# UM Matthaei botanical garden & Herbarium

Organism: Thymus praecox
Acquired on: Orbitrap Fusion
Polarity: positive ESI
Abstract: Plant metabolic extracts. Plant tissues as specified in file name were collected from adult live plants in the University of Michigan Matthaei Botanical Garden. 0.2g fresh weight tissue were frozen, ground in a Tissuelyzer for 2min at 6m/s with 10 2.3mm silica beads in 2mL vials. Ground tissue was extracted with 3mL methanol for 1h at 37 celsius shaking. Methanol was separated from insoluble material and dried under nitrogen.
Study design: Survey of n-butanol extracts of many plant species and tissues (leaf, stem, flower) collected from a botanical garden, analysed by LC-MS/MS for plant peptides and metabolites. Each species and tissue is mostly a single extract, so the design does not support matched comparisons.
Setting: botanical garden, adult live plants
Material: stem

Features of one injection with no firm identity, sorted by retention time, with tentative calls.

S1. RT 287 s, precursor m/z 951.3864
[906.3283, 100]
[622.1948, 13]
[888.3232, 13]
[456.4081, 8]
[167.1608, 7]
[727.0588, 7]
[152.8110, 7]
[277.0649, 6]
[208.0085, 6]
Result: Best ion formula, uncertain: C47H59N4O17+. This ion alone may not settle the call. Estimated probability 0.52.
Assigned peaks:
208.0085 = C5H6NO8+
622.1948 = C25H36NO17+
906.3283 = C45H52N3O17+

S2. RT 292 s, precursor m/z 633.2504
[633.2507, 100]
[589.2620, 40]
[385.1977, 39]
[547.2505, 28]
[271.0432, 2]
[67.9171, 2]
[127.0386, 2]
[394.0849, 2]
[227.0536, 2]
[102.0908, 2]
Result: Best ion formula, uncertain: C30H42NaO13+. Estimated probability 0.83.
Assigned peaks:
127.0386 = C6H7O3+
227.0536 = C10H11O6+
385.1977 = C21H30NaO5+
547.2505 = C27H40NaO10+
589.2620 = C29H42NaO11+
633.2507 = C30H42NaO13+ precursor

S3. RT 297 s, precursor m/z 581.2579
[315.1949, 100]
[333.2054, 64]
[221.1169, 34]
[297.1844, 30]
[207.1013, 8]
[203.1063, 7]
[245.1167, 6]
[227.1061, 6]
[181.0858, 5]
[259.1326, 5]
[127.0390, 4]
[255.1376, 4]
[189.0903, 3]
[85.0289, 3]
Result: Likely formula C29H40O12 ([M+H]+, ion C29H41O12+). Estimated probability 0.89.
Assigned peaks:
181.0858 = C10H13O3+
203.1063 = C13H15O2+
207.1013 = C12H15O3+
221.1169 = C13H17O3+
227.1061 = C15H15O2+
245.1167 = C15H17O3+
259.1326 = C16H19O3+
297.1844 = C20H25O2+
315.1949 = C20H27O3+
333.2054 = C20H29O4+

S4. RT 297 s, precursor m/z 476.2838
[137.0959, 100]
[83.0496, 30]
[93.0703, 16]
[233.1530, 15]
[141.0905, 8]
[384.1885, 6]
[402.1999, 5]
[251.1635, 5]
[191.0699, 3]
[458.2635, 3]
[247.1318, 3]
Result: Best ion formula, uncertain: C23H42NO9+. Estimated probability 0.51.
Assigned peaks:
83.0496 = C5H7O+
93.0703 = C7H9+
137.0959 = C9H13O+
141.0905 = C8H13O2+
233.1530 = C15H21O2+
251.1635 = C15H23O3+

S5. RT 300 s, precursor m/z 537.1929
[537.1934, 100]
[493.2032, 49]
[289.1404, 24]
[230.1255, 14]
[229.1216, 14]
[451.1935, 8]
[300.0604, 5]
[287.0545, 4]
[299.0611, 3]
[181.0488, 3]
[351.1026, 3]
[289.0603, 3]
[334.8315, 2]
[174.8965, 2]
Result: Best ion formula, uncertain: C24H34NaO12+. This scan alone may not settle the call. Estimated probability 0.53.
Assigned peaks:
181.0488 = C9H9O4+
229.1216 = C15H17O2+
287.0545 = C15H11O6+
289.1404 = C15H22NaO4+
299.0611 = C9H15O11+
451.1935 = C21H32NaO9+
493.2032 = C23H34NaO10+
537.1934 = C24H34NaO12+ precursor

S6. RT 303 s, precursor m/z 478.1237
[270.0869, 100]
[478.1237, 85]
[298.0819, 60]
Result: Ranked ion formulas (unconfirmed): C20H26NNaO9P+, score 0.22. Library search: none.

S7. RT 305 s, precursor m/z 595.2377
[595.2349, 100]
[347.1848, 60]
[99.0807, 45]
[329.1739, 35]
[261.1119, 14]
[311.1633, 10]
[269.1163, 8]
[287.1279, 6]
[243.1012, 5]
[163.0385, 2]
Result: Likely formula C29H38O13 ([M+H]+, ion C29H39O13+). Class: Prenol lipids. Estimated probability 0.79.
Assigned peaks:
99.0807 = C6H11O+
243.1012 = C15H15O3+
261.1119 = C15H17O4+
269.1163 = C17H17O3+
287.1279 = C17H19O4+
311.1633 = C20H23O3+
329.1739 = C20H25O4+
347.1848 = C20H27O5+
595.2349 = C29H39O13+ precursor

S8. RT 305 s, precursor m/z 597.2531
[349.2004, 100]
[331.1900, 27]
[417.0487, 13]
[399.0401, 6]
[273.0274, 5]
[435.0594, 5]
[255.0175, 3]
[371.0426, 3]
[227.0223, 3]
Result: Best ion formula, uncertain: C29H41O13+. Estimated probability 0.70.
Assigned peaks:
331.1900 = C20H27O4+
349.2004 = C20H29O5+
